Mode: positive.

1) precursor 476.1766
106.065 15 C7H8N+
124.074 11
127.039 18 C6H7O3+
134.060 36 C8H8NO+
136.076 18 C8H10NO+
152.071 100 C8H10NO2+
170.082 52 C8H12NO3+
195.011 12
458.168 15 C20H28NO11+
476.180 59 C20H30NO12+ precursor
-> Tentatively Cc1ncc(COC2OC(COC(=O)CC(C)(O)CC(=O)O)C(O)C(O)C2O)c(CO)c1O or a related isomer (C20H29NO12, [M+H]+). Confidence 0.50. Observed at 0.7 min.
Possible structures for C20H29NO12 [M+H]+ (probability): 23% Cc1ncc(COC2OC(COC(=O)CC(C)(O)CC(=O)O)C(O)C(O)C2O)c(CO)c1O | 77% not listed

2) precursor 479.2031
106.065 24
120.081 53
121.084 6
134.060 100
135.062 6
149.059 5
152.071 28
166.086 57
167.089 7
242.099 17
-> Fragments with one fitting formula: 152.071 C8H10NO2+, 120.081 C8H10N+, 106.065 C7H8N+. Commonly read as 120.081 (phenylalanine immonium), though other structures fit. Formula: undetermined. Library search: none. Observed at 0.6 min.

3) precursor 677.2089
111.043 10 C6H7O2+
129.055 16 C6H9O3+
139.040 10 C7H7O3+
147.045 100 C9H7O2+
157.049 24 C7H9O4+
213.089 10
227.054 9
273.062 47
274.064 11
447.116 10 C18H23O13+
-> Ion formula probably C32H37O16+. This ion alone may not settle the call. Confidence 0.81. Observed at 2.6 min.

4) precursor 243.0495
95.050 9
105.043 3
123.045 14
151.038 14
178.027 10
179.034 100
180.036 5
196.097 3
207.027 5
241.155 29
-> Mass differences fit CH2O2 + H2O to 179.034. Candidate ion formulas, none certain: C10H11O7+ (score 0.82, explains 41%). If right, neutral C10H10O7, [M+H]+. Under C10H11O7+: fragments: 179.034 C9H7O4+, 151.038 C8H7O3+, 123.045 C7H7O2+, 95.050 C6H7O+. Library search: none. Observed at 0.5 min.

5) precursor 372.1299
117.035 5
135.045 15 C8H7O2+
143.003 3
145.028 11 C9H5O2+
163.039 100 C9H7O3+
164.042 10
231.020 4
255.019 5
273.029 10
-> Tentatively Chlorogenic Acid, O=C(C=Cc1ccc(O)c(O)c1)OC1CC(O)(C(=O)O)CC(O)C1O (C16H18O9, [M+NH4]+). Likely class: Organooxygen compounds. This ion alone may not settle the call. Confidence 0.66. Observed at 2.2 min.

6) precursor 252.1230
91.055 62 C7H7+
93.035 9
125.060 31 C7H9O2+
136.060 9 C4H10NO4+
144.102 17 C7H14NO2+
149.060 58 C9H9O2+
153.054 100 C8H9O3+
177.055 9 C10H9O3+
204.123 7
252.122 9 C13H18NO4+ precursor
-> Ion C13H18NO4+, likely [M+H]+ of C13H17NO4; structure open. Confidence 0.80. Observed at 0.4 min.

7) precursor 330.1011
85.029 6 C4H5O2+
91.054 38 C7H7+
97.027 3
127.039 4
134.061 38 C8H8NO+
135.065 4
145.047 4
152.072 7
168.048 100 C8H10NOS+
169.051 10
-> Tentatively Desulfobenzylglucosinolate, OCC1OC(SC(Cc2ccccc2)=NO)C(O)C(O)C1O or a related isomer (C14H19NO6S, [M+H]+). Likely class: Organooxygen compounds. Confidence 0.51. Observed at 0.7 min.
Possible structures for C14H19NO6S [M+H]+ (probability): 33% Desulfobenzylglucosinolate, OCC1OC(SC(Cc2ccccc2)=NO)C(O)C(O)C1O | 67% not listed

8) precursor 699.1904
147.044 6 C9H7O2+
343.082 10 C18H15O7+
345.066 6
361.092 10 C18H17O8+
525.140 13 C27H25O11+
526.137 5
663.185 5
681.175 16
682.190 7 C32H35NaO15+•
699.190 100 C32H36NaO16+ precursor
-> Ion formula probably C32H36NaO16+. Confidence 0.82. Observed at 2.7 min.

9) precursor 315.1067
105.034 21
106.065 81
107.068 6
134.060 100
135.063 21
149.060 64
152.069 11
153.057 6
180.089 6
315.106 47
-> Fragments with one fitting formula: 106.065 C7H8N+. Candidate ion formulas, none certain: C13H16N4NaO4+ (score 0.08, explains 64%). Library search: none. Observed at 0.7 min.

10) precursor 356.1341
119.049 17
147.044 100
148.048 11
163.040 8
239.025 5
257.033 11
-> Formula: undetermined. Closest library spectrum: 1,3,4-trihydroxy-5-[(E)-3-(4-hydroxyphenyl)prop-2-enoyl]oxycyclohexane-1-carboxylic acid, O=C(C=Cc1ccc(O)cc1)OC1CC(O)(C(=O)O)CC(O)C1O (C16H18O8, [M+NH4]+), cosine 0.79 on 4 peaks; too weak to name it. Observed at 1.5 min.

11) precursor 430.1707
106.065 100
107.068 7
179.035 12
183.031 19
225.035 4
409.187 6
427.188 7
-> Mass differences fit C12H20O10 to 106.065. Fragments with one fitting formula: 106.065 C7H8N+. Formula: undetermined. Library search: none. Observed at 3.0 min.

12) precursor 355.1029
117.032 4
135.045 15 C8H7O2+
145.031 13
163.039 100 C9H7O3+
164.042 7
203.025 4
303.051 33 C15H11O7+
-> Tentatively Biflorin, Cc1cc(=O)c2c(O)c(C3OC(CO)C(O)C(O)C3O)c(O)cc2o1 or a related isomer (C16H18O9, [M+H]+). This scan alone may not settle the call. Confidence 0.51. Observed at 2.6 min.
Possible structures for C16H18O9 [M+H]+ (probability): 33% Biflorin, Cc1cc(=O)c2c(O)c(C3OC(CO)C(O)C(O)C3O)c(O)cc2o1 | 19% Isobiflorin, Cc1cc(=O)c2c(O)cc(O)c(C3OC(CO)C(O)C(O)C3O)c2o1 | 48% not listed

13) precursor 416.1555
91.055 22 C7H7+
92.050 28 C6H6N+
108.081 12 C7H10N+
110.061 100 C6H8NO+
127.040 31 C6H7O3+
152.069 16
210.109 16
254.101 12
272.114 23 C12H18NO6+
416.157 27 C18H26NO10+ precursor
-> Ion formula probably C18H26NO10+. Confidence 0.80. Observed at 0.4 min.

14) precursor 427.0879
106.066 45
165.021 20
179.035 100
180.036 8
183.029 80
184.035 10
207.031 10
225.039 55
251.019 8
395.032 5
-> Fragments with one fitting formula: 106.066 C7H8N+. Formula: undetermined. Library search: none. Observed at 3.0 min.

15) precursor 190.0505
89.039 4
116.050 24 C8H6N+
144.045 21 C9H6NO+
162.056 100 C9H8NO2+
163.059 7
-> [M+H]+ of C10H7NO3, probably Kynurenic acid, O=C(O)c1cc(=O)c2ccccc2[nH]1. Likely class: Quinolines and derivatives. Confidence 0.79. Observed at 1.3 min.
Possible structures for C10H7NO3 [M+H]+ (probability): 79% Kynurenic acid, O=C(O)c1cc(=O)c2ccccc2[nH]1 | 5% 8-hydroxy-2-quinolinecarboxylic acid, O=C(O)c1ccc2cccc(O)c2n1 | 16% not listed

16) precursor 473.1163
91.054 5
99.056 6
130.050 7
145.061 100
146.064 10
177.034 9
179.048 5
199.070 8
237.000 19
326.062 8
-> Fragments with one fitting formula: 145.061 C5H9N2O3+, 130.050 C5H8NO3+, 99.056 C4H7N2O+, 91.054 C7H7+. Formula: undetermined. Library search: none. Observed at 3.0 min.

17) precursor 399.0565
157.013 21 C6H5O5+
165.017 10
175.024 10 C6H7O6+
179.034 100 C9H7O4+
180.036 16
183.029 48 C8H7O5+
184.034 4
207.030 32 C10H7O5+
225.039 16 C10H9O6+
242.096 5
-> Ion formula probably C16H15O12+. Confidence 0.61. Observed at 0.7 min.

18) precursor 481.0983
319.045 100 C15H11O8+
320.049 15
-> Tentatively myricetin 4'-O-glucopyranoside, O=c1c(O)c(-c2cc(O)c(OC3OC(CO)C(O)C(O)C3O)c(O)c2)oc2cc(O)cc(O)c12 or a related isomer (C21H20O13, [M+H]+). Likely class: Flavonoids. Confidence 0.51. Observed at 3.6 min.

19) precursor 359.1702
85.029 7 C4H5O2+
107.086 12 C8H11+
133.101 27 C10H13+
135.117 27 C10H15+
147.045 7
161.097 19 C11H13O+
179.108 95
187.074 11
197.118 100 C11H17O3+
198.122 9
-> Tentatively CC1(C)CC(OC2OC(CO)C(O)C(O)C2O)CC2(C)OC(=O)C=C12 or a related isomer (C17H26O8, [M+H]+). Likely class: Organooxygen compounds. Confidence 0.58. Observed at 3.2 min.
Possible structures for C17H26O8 [M+H]+ (probability): 58% CC1(C)CC(OC2OC(CO)C(O)C(O)C2O)CC2(C)OC(=O)C=C12 | 42% not listed

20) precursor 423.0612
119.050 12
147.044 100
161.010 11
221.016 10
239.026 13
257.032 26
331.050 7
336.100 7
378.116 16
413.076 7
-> Candidate ion formulas, none certain: C16H15N4O8S+ (score 0.59, explains 79%). If right, neutral C16H14N4O8S, [M+H]+. Under C16H15N4O8S+: fragments: 239.026 C4H7N4O8+, 221.016 C4H5N4O7+, 147.044 C9H7O2+, 119.050 C8H7O+. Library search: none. Observed at 1.6 min.

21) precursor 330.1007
85.029 25 C4H5O2+
90.001 9 C2H4NOS+
91.055 100 C7H7+
92.058 8
97.029 13 C5H5O2+
109.030 7
127.040 16
145.049 9
149.059 11
168.048 76 C8H10NOS+
-> Tentatively Desulfobenzylglucosinolate, OCC1OC(SC(Cc2ccccc2)=NO)C(O)C(O)C1O or a related isomer (C14H19NO6S, [M+H]+). Confidence 0.51. Observed at 2.8 min.
Possible structures for C14H19NO6S [M+H]+ (probability): 32% Desulfobenzylglucosinolate, OCC1OC(SC(Cc2ccccc2)=NO)C(O)C(O)C1O | 68% not listed

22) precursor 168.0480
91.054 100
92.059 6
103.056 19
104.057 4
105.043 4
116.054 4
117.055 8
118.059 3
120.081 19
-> Candidate ion formulas, none certain: C8H10NOS+ (score 0.66, explains 45%). If right, neutral C8H9NOS, [M+H]+. Under C8H10NOS+: peaks explained: 120.081 C8H10N+, 91.054 C7H7+. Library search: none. Observed at 0.7 min.

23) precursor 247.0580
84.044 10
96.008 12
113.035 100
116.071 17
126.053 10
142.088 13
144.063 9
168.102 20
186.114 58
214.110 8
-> Ion formula probably C6H16O8P+. This spectrum alone may not be enough to confirm it. Some main peaks are unassigned, so the spectrum may be mixed. Observed at 0.3 min.

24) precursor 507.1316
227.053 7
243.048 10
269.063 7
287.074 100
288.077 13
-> Candidate ion formulas, none certain: C23H24N4NaO6S+ (score 0.10, explains 100%). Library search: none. Observed at 1.1 min.

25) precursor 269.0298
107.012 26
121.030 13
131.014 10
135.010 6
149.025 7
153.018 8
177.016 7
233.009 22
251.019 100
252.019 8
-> Mass differences fit H2O to 251.019. Candidate ion formulas, none certain: C12H8ClF2N2O+ (score 0.76, explains 52%). If right, neutral C12H7ClF2N2O, [M+H]+. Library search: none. Observed at 1.2 min.

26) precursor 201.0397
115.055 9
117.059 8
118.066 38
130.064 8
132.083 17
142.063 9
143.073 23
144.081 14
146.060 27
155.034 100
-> Ion C8H9O6+, likely [M+H]+ of C8H8O6; structure open. Some main peaks are unassigned, so the spectrum may be mixed. Observed at 1.0 min.

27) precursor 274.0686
115.052 3
142.064 13 C10H8N+
170.060 100 C11H8NO+
171.064 10
202.086 13
-> Ion formula probably C12H13NNaO5+. This ion alone may not settle the call. Confidence 0.73. Observed at 3.3 min.

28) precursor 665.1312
145.047 3
319.045 9 C15H11O8+
347.096 100 C12H20NaO10+
348.097 15
349.102 4
381.072 6
622.025 33
623.034 6
665.132 76 C27H30NaO18+ precursor
-> Ion C27H30NaO18+, likely [M+Na]+ of C27H30O18; structure open. Likely class: Flavonoids. Confidence 0.91. Observed at 3.4 min.
Possible structures for C27H30O18 [M+Na]+ (probability): 11% O=c1c(OC2OC(COC3OC(CO)C(O)C(O)C3O)C(O)C(O)C2O)c(-c2cc(O)c(O)c(O)c2)oc2cc(O)cc(O)c12 | 9% myricetin 3-O-glucosyl-(1->2)-glucoside, O=c1c(OC2OC(CO)C(O)C(O)C2OC2OC(CO)C(O)C(O)C2O)c(-c2cc(O)c(O)c(O)c2)oc2cc(O)cc(O)c12 | 4% O=c1c(O)c(-c2cc(O)c(O)c(O)c2)oc2cc(OC3OC(COC4OC(CO)C(O)C(O)C4O)C(O)C(O)C3O)cc(O)c12 | 76% not listed

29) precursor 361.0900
107.085 11 C8H11+
133.101 18 C10H13+
135.117 29 C10H15+
147.044 9 C9H7O2+
161.097 20 C11H13O+
179.107 75 C11H15O2+
180.110 10
197.117 100
198.123 9
361.090 15 C16H18NaO8+ precursor
-> Ion formula C16H18NaO8+; adduct and structure open. Confidence 1.00. Observed at 3.2 min.

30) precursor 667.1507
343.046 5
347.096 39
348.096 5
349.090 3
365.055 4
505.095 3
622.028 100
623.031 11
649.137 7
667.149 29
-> Ion formula probably C27H32NaO18+. Some main peaks are unassigned, so the spectrum may be mixed. Observed at 2.0 min.

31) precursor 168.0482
90.047 10
91.055 45 C7H7+
104.050 13 C7H6N+
110.018 17 C6H6S+•
116.049 10 C8H6N+
117.057 39 C8H7N+•
118.065 46 C8H8N+
119.073 38 C8H9N+•
123.026 100 C7H7S+
124.027 12
-> Ion C8H10NOS+, likely [M+H]+ of C8H9NOS; structure open. Confidence 0.83. Observed at 3.4 min.

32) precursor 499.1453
135.048 7
145.028 10
147.045 4
163.039 100 C9H7O3+
164.043 11
303.054 6
-> Ion formula probably C22H27O13+. Confidence 0.74. Observed at 2.7 min.

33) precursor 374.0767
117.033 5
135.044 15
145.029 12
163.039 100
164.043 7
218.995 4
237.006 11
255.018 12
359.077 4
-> Formula: undetermined. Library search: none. Observed at 3.1 min.

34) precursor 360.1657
85.027 3
91.054 100 C7H7+
92.058 6
106.052 3
108.080 28 C7H10N+
127.041 11 C9H5N+•
136.063 8
145.052 9
165.050 3
358.104 3
-> Ion formula probably C16H26NO8+. This ion alone may not settle the call. Confidence 0.80. Observed at 0.4 min.

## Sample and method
Source given for the study: food metagenome
Mass spectrometer: maXis
Preparation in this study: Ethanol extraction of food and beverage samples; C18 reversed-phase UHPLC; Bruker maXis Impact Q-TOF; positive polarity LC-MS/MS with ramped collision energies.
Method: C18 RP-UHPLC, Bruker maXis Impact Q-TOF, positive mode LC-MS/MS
Material: food and beverage
Extract: ethanol
Data set: Global Foodomics dataset 3500
